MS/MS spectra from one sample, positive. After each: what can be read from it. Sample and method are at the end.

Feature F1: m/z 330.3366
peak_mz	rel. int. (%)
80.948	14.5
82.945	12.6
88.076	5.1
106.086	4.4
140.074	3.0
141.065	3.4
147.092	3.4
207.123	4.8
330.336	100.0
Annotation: Best ion formula, uncertain: C20H44NO2+. Eluted at 529 s.

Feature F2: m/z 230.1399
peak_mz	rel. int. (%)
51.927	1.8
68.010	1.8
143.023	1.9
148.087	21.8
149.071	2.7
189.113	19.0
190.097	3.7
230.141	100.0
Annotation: Best ion formula, uncertain: C12H16N5+. Eluted at 531 s.
Peak assignments: 230.141 C12H16N5+ precursor | 189.113 C10H13N4+ loss of C2H3N | 148.087 C8H10N3+ loss of C4H6N2

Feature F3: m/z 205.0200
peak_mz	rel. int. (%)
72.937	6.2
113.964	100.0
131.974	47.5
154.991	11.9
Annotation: Reads as inorganic or metal-containing ion. Eluted at 534 s.

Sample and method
Mass spectrometer: Q Exactive
Run type: blank
Method: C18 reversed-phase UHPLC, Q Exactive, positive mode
Data set: EMP 500 Metabolomics
Tags: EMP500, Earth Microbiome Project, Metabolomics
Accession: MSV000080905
